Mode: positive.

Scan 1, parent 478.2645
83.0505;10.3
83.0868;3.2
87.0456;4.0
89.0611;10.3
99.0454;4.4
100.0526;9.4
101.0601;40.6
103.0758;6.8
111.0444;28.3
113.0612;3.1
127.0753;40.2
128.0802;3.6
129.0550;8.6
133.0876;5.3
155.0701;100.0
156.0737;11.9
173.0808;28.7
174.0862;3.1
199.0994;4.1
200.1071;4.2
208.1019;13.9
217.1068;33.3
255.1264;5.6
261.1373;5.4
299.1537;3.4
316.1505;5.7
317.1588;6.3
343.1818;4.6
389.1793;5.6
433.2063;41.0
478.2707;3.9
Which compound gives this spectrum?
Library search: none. Formula candidates: C26H40NO5S+, score 0.13. Precursor loses C2H7N to 433.2063. Small ions: 89.0611 C4H9O2+. tR 5.3 min.

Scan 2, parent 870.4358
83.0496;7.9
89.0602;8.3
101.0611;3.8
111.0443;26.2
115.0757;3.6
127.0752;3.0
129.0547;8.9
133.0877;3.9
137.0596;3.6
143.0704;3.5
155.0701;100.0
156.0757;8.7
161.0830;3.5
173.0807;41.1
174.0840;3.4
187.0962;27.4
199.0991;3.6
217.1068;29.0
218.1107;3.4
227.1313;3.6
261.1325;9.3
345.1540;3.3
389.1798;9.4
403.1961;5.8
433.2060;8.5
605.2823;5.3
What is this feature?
Best ion formula, uncertain: C39H68NO20+. This scan alone may not settle the call. Confidence 0.71. tR 5.3 min.
Annotated peaks: 605.2823: C28H45O14+; 403.1961: C19H31O9+; 261.1325: C12H21O6+; 217.1068: C10H17O5+; 187.0962: C9H15O4+; 173.0807: C8H13O4+; 129.0547: C6H9O3+; 111.0443: C6H7O2+; 89.0602: C4H9O2+; 83.0496: C5H7O+

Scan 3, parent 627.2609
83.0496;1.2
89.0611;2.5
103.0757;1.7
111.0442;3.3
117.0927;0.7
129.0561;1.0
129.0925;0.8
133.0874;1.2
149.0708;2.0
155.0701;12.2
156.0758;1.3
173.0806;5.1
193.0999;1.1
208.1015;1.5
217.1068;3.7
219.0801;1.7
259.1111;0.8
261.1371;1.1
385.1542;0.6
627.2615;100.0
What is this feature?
Best ion formula, uncertain: C28H44NaO14+. Another ion of the same compound would help confirm this. Confidence 0.74. tR 5.3 min.
Annotated peaks: 627.2615: precursor; 385.1542: C18H25O9+; 129.0925: C7H13O2+; 129.0561: C6H9O3+; 117.0927: C6H13O2+; 111.0442: C6H7O2+; 103.0757: C5H11O2+; 89.0611: C4H9O2+; 83.0496: C5H7O+

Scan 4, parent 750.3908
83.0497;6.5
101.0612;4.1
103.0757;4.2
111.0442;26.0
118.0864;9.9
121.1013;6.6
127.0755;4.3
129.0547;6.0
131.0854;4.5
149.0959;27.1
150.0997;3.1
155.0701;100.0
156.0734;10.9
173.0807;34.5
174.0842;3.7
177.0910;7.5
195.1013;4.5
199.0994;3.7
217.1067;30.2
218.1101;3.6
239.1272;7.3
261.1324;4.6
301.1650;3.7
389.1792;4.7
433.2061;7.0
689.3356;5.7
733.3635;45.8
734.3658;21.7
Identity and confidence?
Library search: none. Formula candidates: C35H60NO16+, score 0.55; C48H52N3O5+, score 0.15. Under C35H60NO16+: main product ions: 733.3635 C35H57O16+, 689.3356 C33H53O15+, 433.2061 C20H33O10+, 261.1324 C12H21O6+, 239.1272 C13H19O4+, 217.1067 C10H17O5+, 195.1013 C11H15O3+, 177.0910 C11H13O2+, 173.0807 C8H13O4+, 149.0959 C10H13O+, 131.0854 C10H11+, 129.0547 C6H9O3+, 127.0755 C7H11O2+, 121.1013 C9H13+, 111.0442 C6H7O2+, 103.0757 C5H11O2+, 101.0612 C5H9O2+, 83.0497 C5H7O+. Precursor loses NH3 to 733.3635. tR 5.3 min.

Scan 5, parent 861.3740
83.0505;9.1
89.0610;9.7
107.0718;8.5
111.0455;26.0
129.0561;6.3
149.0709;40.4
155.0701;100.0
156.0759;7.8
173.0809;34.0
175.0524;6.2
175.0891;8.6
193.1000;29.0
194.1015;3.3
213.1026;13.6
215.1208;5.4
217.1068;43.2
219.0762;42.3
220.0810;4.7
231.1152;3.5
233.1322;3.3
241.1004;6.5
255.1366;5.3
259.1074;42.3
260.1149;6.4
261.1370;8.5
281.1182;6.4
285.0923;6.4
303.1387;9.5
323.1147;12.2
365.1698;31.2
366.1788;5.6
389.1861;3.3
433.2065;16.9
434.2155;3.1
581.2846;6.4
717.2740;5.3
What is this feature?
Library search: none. No formula scored well. Small ions: 111.0455 C6H7O2+, 89.0610 C4H9O2+, 83.0505 C5H7O+. tR 5.3 min.

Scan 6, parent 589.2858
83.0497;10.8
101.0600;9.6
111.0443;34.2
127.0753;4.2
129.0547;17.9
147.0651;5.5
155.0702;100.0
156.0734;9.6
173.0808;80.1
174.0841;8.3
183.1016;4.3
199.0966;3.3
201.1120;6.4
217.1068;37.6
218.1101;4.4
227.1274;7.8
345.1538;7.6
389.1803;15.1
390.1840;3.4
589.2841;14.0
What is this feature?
Best ion formula, uncertain: C28H45O13+. Confidence 0.85. tR 5.3 min.
Annotated peaks: 589.2841: precursor; 389.1803: C18H29O9+; 345.1538: C16H25O8+; 227.1274: C12H19O4+; 217.1068: C10H17O5+; 201.1120: C10H17O4+; 183.1016: C10H15O3+; 173.0808: C8H13O4+; 147.0651: C6H11O4+; 129.0547: C6H9O3+; 127.0753: C7H11O2+; 111.0443: C6H7O2+; 101.0600: C5H9O2+; 83.0497: C5H7O+

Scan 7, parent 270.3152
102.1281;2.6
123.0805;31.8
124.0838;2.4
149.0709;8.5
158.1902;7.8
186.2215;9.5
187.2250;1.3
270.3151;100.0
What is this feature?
The ion is C18H40N+. tR 5.3 min.

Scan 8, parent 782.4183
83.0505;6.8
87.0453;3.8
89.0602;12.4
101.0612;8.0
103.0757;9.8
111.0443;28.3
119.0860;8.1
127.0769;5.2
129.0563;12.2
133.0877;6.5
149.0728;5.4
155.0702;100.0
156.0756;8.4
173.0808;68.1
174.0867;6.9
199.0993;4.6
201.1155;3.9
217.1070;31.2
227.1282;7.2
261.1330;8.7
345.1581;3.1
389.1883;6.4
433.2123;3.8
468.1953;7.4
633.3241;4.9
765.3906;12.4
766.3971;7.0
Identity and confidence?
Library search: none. No formula scored well. Precursor loses NH3 to 765.3906. Small ions: 127.0769 C7H11O2+, 119.0860 C9H11+, 101.0612 C5H9O2+, 89.0602 C4H9O2+. tR 5.3 min.

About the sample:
Organism or sample type: Homo sapiens
Acquired on: Q Exactive
Study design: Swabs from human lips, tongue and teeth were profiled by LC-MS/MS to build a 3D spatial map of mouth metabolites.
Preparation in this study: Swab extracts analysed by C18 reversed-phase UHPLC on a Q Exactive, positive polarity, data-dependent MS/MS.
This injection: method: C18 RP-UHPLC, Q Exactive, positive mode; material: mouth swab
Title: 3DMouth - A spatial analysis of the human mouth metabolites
Keywords: Human, Swab, Mouth, Teeth
